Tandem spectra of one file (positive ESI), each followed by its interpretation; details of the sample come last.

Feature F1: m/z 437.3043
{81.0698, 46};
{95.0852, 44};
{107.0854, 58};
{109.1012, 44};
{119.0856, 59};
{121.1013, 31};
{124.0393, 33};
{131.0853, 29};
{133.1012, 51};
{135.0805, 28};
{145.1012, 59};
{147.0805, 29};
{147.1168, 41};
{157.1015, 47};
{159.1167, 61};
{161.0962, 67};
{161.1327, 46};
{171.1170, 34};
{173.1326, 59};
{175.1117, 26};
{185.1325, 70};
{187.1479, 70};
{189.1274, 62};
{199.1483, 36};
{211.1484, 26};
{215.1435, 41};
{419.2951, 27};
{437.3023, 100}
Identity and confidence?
Tentative composition C27H42NaO3+. Another ion of the same compound would help confirm this. Retention time: 244 s.
Annotated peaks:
  m/z 437.3023 C27H42NaO3+ precursor
  m/z 215.1435 C15H19O+
  m/z 211.1484 C16H19+
  m/z 199.1483 C15H19+
  m/z 189.1274 C13H17O+
  m/z 187.1479 C14H19+
  m/z 185.1325 C14H17+
  m/z 175.1117 C12H15O+
  m/z 173.1326 C13H17+
  m/z 171.1170 C13H15+
  m/z 161.1327 C12H17+
  m/z 161.0962 C11H13O+
  m/z 159.1167 C12H15+
  m/z 157.1015 C12H13+
  m/z 147.1168 C11H15+
  m/z 147.0805 C10H11O+
  m/z 145.1012 C11H13+
  m/z 135.0805 C9H11O+
  m/z 133.1012 C10H13+
  m/z 131.0853 C10H11+
  m/z 121.1013 C9H13+
  m/z 119.0856 C9H11+
  m/z 109.1012 C8H13+
  m/z 107.0854 C8H11+
  m/z 95.0852 C7H11+
  m/z 81.0698 C6H9+

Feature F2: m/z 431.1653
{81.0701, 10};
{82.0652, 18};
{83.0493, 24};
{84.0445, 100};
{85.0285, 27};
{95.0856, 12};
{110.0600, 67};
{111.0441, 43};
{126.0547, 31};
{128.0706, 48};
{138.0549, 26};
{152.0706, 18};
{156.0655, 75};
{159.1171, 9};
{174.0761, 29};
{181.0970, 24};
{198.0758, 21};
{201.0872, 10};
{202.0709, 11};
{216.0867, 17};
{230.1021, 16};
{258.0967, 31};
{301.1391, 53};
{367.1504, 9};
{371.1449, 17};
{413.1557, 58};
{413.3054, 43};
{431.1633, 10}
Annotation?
Tentative composition C18H27N2O10+. Retention time: 266 s.
Annotated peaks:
  m/z 431.1633 C18H27N2O10+ precursor
  m/z 413.1557 C18H25N2O9+ (H2O lost)
  m/z 371.1449 C16H23N2O8+ (C2H4O2 lost)
  m/z 367.1504 C17H23N2O7+ (CH2O2 + H2O lost)
  m/z 301.1391 C13H21N2O6+ (C5H6O4 lost)
  m/z 258.0967 C11H16NO6+ (C7H11NO4 lost)
  m/z 230.1021 C10H16NO5+
  m/z 216.0867 C9H14NO5+
  m/z 202.0709 C8H12NO5+
  m/z 201.0872 C8H13N2O4+
  m/z 198.0758 C9H12NO4+
  m/z 181.0970 C9H13N2O2+
  m/z 174.0761 C7H12NO4+
  m/z 159.1171 C12H15+
  m/z 156.0655 C7H10NO3+
  m/z 152.0706 C8H10NO2+
  m/z 138.0549 C7H8NO2+
  m/z 128.0706 C6H10NO2+
  m/z 126.0547 C6H8NO2+
  m/z 111.0441 C6H7O2+
  m/z 110.0600 C6H8NO+
  m/z 95.0856 C7H11+
  m/z 85.0285 C4H5O2+
  m/z 84.0445 C4H6NO+
  m/z 83.0493 C5H7O+
  m/z 82.0652 C5H8N+
  m/z 81.0701 C6H9+

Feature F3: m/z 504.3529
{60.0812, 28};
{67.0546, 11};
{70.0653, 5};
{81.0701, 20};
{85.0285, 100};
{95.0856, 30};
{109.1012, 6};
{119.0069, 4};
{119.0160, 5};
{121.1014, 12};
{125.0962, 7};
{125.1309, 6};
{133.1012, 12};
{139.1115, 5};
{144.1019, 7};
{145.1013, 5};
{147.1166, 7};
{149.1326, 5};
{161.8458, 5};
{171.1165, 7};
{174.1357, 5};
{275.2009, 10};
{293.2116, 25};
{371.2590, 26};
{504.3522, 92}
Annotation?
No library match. Candidate ion formulas, none certain: C26H50NO8+ (87% of fragment height). If C26H50NO8+: fragment formulas: 371.2590 C24H35O3+, 275.2009 C18H27O2+, 171.1165 C13H15+, 149.1326 C11H17+, 147.1166 C11H15+, 145.1013 C11H13+, 139.1115 C9H15O+, 133.1012 C10H13+, 125.0962 C8H13O+, 121.1014 C9H13+, 109.1012 C8H13+, 95.0856 C7H11+, 85.0285 C4H5O2+, 81.0701 C6H9+, 67.0546 C5H7+. Retention time: 258 s.

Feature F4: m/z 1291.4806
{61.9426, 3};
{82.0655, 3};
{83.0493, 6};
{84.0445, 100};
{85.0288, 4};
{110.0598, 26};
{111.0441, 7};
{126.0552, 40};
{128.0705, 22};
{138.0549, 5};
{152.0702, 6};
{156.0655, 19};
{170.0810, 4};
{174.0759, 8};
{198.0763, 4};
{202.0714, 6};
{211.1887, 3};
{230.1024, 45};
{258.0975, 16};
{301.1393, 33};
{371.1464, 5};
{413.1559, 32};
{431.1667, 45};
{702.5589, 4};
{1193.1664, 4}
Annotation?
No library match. No confident formula. By mass alone: 156.0655 C7H10NO3+, 126.0552 C6H8NO2+, 111.0441 C6H7O2+, 84.0445 C4H6NO+, 83.0493 C5H7O+. Retention time: 268 s.

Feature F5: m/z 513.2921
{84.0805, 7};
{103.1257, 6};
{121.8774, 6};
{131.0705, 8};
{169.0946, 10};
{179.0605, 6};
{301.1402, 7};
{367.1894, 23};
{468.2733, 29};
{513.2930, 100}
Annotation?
Tentative composition C27H42N2NaO6+. Another ion of the same compound would help confirm this. Retention time: 278 s.
Annotated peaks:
  m/z 513.2930 C27H42N2NaO6+ precursor
  m/z 468.2733 C26H39NNaO5+ (CH3NO lost)
  m/z 367.1894 C21H28NaO4+ (C6H14N2O2 lost)
  m/z 179.0605 C12H7N2+
  m/z 169.0946 C6H14N2NaO2+
  m/z 131.0705 C6H11O3+
  m/z 84.0805 C5H10N+

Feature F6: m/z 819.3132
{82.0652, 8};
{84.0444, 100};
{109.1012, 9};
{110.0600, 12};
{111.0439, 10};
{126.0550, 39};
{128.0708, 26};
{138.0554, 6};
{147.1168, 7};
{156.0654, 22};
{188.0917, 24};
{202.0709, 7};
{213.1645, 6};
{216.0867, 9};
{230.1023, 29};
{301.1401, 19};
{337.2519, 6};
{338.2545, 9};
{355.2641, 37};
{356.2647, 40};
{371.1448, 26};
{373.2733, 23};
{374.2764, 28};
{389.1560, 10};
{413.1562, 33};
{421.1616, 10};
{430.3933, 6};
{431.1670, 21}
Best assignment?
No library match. No confident formula. By mass alone: 147.1168 C11H15+, 138.0554 C7H8NO2+, 128.0708 C6H10NO2+, 126.0550 C6H8NO2+, 110.0600 C6H8NO+, 109.1012 C8H13+, 84.0444 C4H6NO+, 82.0652 C5H8N+. Retention time: 269 s.

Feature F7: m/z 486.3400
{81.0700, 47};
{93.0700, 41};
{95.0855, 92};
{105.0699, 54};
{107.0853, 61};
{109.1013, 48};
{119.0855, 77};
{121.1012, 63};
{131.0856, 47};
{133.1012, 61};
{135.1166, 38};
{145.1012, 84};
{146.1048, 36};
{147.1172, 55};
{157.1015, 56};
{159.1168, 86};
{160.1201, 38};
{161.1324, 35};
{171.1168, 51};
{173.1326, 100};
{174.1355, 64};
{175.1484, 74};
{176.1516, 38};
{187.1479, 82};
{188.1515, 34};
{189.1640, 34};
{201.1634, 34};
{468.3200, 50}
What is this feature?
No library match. Candidate ion formulas, none certain: C26H48NO7+ (91% of fragment height). By mass alone: 173.1326 C13H17+, 171.1168 C13H15+, 161.1324 C12H17+, 159.1168 C12H15+, 157.1015 C12H13+, 147.1172 C11H15+, 145.1012 C11H13+, 135.1166 C10H15+, 133.1012 C10H13+, 131.0856 C10H11+, 121.1012 C9H13+, 119.0855 C9H11+, 109.1013 C8H13+, 107.0853 C8H11+, 105.0699 C8H9+, 95.0855 C7H11+, 93.0700 C7H9+, 81.0700 C6H9+. Retention time: 277 s.

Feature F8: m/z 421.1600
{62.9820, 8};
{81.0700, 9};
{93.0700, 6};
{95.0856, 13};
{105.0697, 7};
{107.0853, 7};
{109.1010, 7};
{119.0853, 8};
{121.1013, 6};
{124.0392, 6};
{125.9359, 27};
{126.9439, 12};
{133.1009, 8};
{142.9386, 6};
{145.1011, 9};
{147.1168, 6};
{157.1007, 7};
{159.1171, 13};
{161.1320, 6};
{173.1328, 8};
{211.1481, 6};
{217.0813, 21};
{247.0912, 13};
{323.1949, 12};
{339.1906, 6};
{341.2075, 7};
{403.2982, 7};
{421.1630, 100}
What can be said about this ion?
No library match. No confident formula. By mass alone: 173.1328 C13H17+, 161.1320 C12H17+, 159.1171 C12H15+, 157.1007 C12H13+, 147.1168 C11H15+, 145.1011 C11H13+, 133.1009 C10H13+, 121.1013 C9H13+, 119.0853 C9H11+, 109.1010 C8H13+, 107.0853 C8H11+, 105.0697 C8H9+, 95.0856 C7H11+, 93.0700 C7H9+, 81.0700 C6H9+. Retention time: 271 s.

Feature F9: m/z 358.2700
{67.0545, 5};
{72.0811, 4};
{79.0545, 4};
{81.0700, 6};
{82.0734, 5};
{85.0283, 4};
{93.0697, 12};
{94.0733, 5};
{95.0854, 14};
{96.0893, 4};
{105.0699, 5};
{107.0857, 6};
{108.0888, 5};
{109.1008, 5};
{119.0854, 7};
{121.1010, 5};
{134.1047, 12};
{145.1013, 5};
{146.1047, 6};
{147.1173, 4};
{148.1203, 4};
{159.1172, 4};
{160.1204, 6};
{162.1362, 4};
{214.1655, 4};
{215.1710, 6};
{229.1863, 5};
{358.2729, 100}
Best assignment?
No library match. Candidate ion formulas, none certain: C18H36N3O4+ (73% of fragment height). By mass alone: 147.1173 C11H15+, 145.1013 C11H13+, 121.1010 C9H13+, 119.0854 C9H11+, 109.1008 C8H13+, 107.0857 C8H11+, 105.0699 C8H9+, 95.0854 C7H11+, 93.0697 C7H9+, 85.0283 C4H5O2+, 81.0700 C6H9+, 79.0545 C6H7+, 72.0811 C4H10N+, 67.0545 C5H7+. Retention time: 257 s.

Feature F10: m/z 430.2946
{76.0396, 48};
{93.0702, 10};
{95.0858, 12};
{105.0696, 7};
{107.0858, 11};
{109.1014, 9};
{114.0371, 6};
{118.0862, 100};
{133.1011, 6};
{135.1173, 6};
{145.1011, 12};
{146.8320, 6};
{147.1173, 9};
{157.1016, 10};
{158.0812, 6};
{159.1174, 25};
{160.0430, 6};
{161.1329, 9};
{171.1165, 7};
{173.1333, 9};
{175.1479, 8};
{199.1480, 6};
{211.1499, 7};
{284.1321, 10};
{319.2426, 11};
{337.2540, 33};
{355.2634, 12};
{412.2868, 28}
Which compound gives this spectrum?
Tentatively glycohyocholic acid, CC(CCC(=O)NCC(=O)O)C1CCC2C3C(O)C(O)C4CC(O)CCC4(C)C3CCC12C or a related isomer (C26H43NO6, [M+H-2H2O]+). Likely class: Steroids and steroid derivatives. Retention time: 243 s.
Annotated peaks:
  m/z 355.2634 C24H35O2+ (C2H5NO2 lost)
  m/z 337.2540 C24H33O+ (C2H7NO3 lost)
  m/z 319.2426 C24H31+ (C2H9NO4 lost)
  m/z 199.1480 C15H19+
  m/z 175.1479 C13H19+
  m/z 173.1333 C13H17+
  m/z 171.1165 C13H15+
  m/z 161.1329 C12H17+
  m/z 159.1174 C12H15+
  m/z 158.0812 C7H12NO3+
  m/z 157.1016 C12H13+
  m/z 147.1173 C11H15+
  m/z 145.1011 C11H13+
  m/z 135.1173 C10H15+
  m/z 133.1011 C10H13+
  m/z 118.0862 C5H12NO2+
  m/z 109.1014 C8H13+
  m/z 107.0858 C8H11+
  m/z 105.0696 C8H9+
  m/z 95.0858 C7H11+
  m/z 93.0702 C7H9+
  m/z 76.0396 C2H6NO2+
Chance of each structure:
  glycohyocholic acid, CC(CCC(=O)NCC(=O)O)C1CCC2C3C(O)C(O)C4CC(O)CCC4(C)C3CCC12C as [M+H-2H2O]+ 0.28
  7-oxo-glycolithocholate, CC(CCC(=O)NCC(=O)O)C1CCC2C3C(=O)CC4CC(O)CCC4(C)C3CCC12C as [M+H-H2O]+ 0.09
  other 0.63

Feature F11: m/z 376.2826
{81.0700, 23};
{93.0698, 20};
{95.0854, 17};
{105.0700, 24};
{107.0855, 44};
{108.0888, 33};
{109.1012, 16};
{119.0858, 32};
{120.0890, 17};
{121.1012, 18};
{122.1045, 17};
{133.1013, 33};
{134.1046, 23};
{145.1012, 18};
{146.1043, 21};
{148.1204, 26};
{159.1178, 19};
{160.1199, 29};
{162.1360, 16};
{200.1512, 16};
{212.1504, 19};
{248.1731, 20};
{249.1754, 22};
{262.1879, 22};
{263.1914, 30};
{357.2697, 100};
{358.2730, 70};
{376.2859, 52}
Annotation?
Tentative composition C23H38NO3+. This scan alone may not settle the call. Retention time: 262 s.

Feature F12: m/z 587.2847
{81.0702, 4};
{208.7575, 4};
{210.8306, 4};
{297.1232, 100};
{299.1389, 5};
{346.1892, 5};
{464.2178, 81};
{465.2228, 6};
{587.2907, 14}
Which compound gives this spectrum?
Likely formula C33H38N4O6 ([M+H]+, ion C33H39N4O6+). This scan alone may not settle the call. Retention time: 261 s.
Annotated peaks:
  m/z 587.2907 C33H39N4O6+ precursor
  m/z 464.2178 C26H30N3O5+ (C7H9NO lost)
  m/z 299.1389 C17H19N2O3+
  m/z 297.1232 C17H17N2O3+
  m/z 81.0702 C6H9+
Chance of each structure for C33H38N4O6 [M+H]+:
  C=CC1=C(C)C(Cc2[nH]c(C=C3N=C(CC4NC(=O)C(C)=C4C=C)C(C)=C3CCC(=O)O)c(CCC(=O)O)c2C)NC1=O (in silico) 0.12
  other 0.88

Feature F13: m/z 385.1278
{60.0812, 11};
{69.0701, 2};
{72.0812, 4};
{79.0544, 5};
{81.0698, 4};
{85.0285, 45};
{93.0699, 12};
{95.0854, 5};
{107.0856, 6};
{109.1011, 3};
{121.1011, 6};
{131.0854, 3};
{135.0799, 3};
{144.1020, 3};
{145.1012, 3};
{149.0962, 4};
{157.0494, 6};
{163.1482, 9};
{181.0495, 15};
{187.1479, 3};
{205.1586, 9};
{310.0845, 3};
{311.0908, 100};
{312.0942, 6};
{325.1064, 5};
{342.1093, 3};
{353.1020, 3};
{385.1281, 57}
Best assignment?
Likely formula C21H20O7 ([M+H]+, ion C21H21O7+). Retention time: 265 s.
Annotated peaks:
  m/z 385.1281 C21H21O7+ precursor
  m/z 325.1064 C19H17O5+ (C2H4O2 lost)
  m/z 311.0908 C18H15O5+ (C3H6O2 lost)
  m/z 181.0495 C9H9O4+
  m/z 157.0494 C7H9O4+
  m/z 121.1011 C9H13+
  m/z 107.0856 C8H11+
  m/z 95.0854 C7H11+
  m/z 93.0699 C7H9+
  m/z 85.0285 C4H5O2+
  m/z 81.0698 C6H9+
  m/z 79.0544 C6H7+

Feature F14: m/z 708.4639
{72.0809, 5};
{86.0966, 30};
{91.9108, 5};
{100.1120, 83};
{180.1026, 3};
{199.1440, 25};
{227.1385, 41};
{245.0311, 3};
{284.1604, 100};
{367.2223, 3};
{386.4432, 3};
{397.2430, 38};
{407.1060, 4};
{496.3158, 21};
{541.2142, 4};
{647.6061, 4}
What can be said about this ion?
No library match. No confident formula. By mass alone: 100.1120 C6H14N+, 86.0966 C5H12N+, 72.0809 C4H10N+. Retention time: 260 s.

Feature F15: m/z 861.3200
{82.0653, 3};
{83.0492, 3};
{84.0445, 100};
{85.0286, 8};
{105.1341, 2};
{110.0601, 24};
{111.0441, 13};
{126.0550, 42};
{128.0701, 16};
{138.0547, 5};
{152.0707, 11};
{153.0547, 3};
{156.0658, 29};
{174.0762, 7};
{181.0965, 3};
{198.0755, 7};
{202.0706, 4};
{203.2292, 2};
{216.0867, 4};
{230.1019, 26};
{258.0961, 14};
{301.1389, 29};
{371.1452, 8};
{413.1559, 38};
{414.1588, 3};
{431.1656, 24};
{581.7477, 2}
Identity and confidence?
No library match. No confident formula. By mass alone: 156.0658 C7H10NO3+, 152.0707 C8H10NO2+, 126.0550 C6H8NO2+, 111.0441 C6H7O2+, 110.0601 C6H8NO+, 85.0286 C4H5O2+, 84.0445 C4H6NO+. Retention time: 265 s.

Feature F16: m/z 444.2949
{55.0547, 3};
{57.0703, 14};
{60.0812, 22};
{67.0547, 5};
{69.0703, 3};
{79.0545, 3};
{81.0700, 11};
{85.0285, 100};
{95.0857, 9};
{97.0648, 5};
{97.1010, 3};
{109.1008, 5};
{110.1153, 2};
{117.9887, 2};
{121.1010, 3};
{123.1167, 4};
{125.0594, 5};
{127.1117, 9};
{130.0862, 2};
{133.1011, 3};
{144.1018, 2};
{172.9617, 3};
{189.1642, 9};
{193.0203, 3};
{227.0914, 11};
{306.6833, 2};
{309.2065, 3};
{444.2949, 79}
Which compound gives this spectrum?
Tentatively the lipid CAR 16:2;O3 (C23H41NO7, [M+H]+). Retention time: 268 s.
Annotated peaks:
  m/z 444.2949 C23H42NO7+ precursor
  m/z 227.0914 C11H15O5+
  m/z 189.1642 C14H21+
  m/z 127.1117 C8H15O+
  m/z 125.0594 C7H9O2+
  m/z 123.1167 C9H15+
  m/z 109.1008 C8H13+
  m/z 97.0648 C6H9O+
  m/z 95.0857 C7H11+
  m/z 85.0285 C4H5O2+
  m/z 81.0700 C6H9+
  m/z 67.0547 C5H7+
  m/z 60.0812 C3H10N+
  m/z 57.0703 C4H9+

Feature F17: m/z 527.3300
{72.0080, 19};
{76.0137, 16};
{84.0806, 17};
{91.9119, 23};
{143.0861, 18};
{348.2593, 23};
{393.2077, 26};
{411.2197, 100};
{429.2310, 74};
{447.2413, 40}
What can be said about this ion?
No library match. No confident formula. By mass alone: 143.0861 C11H11+, 84.0806 C5H10N+, 72.0080 C2H2NO2+. Retention time: 272 s.

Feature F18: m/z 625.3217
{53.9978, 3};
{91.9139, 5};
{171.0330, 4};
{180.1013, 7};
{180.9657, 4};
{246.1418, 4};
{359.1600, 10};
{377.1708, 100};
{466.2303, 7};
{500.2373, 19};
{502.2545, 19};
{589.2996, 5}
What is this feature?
Tentative composition C33H45N4O8+. This spectrum alone may not be enough to confirm it. Retention time: 252 s.
Annotated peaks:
  m/z 589.2996 C33H41N4O6+ (2 H2O lost)
  m/z 502.2545 C26H36N3O7+ (C7H9NO lost)
  m/z 500.2373 C26H34N3O7+ (C7H11NO lost)
  m/z 377.1708 C19H25N2O6+
  m/z 359.1600 C19H23N2O5+
  m/z 180.1013 C10H14NO2+

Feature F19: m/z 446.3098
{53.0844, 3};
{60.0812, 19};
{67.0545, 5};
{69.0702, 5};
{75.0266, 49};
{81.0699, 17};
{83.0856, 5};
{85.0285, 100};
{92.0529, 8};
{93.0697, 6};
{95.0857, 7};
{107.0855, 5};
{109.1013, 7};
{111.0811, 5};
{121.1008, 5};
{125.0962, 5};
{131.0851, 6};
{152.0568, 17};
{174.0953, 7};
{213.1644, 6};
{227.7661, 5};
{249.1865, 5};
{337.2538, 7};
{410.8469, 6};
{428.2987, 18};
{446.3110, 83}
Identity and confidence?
Likely the lipid CAR 16:1;O3 (C23H43NO7, [M+H]+). Retention time: 265 s.
Annotated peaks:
  m/z 446.3110 C23H44NO7+ precursor
  m/z 428.2987 C23H42NO6+ (H2O lost)
  m/z 213.1644 C16H21+
  m/z 131.0851 C10H11+
  m/z 125.0962 C8H13O+
  m/z 121.1008 C9H13+
  m/z 111.0811 C7H11O+
  m/z 109.1013 C8H13+
  m/z 107.0855 C8H11+
  m/z 95.0857 C7H11+
  m/z 93.0697 C7H9+
  m/z 85.0285 C4H5O2+
  m/z 83.0856 C6H11+
  m/z 81.0699 C6H9+
  m/z 69.0702 C5H9+
  m/z 67.0545 C5H7+
  m/z 60.0812 C3H10N+

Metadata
Organism: Mus musculus
Acquired on: Q Exactive
Run details: treatment: heat-killed Mycobacterium vaccae immunization (vs vehicle); material: feces; strain: C57BL/6N; method: C18 reverse phase, positive mode, Q Exactive; time: day 48; social defeat: SHC; setting: normal light:dark cycle; latitude and longitude as deposited: 40.10 N, 107.25 W
Dataset: ONR Primary - Stool
Keywords: GNPS, stool, sleep, metabolomics
Accession: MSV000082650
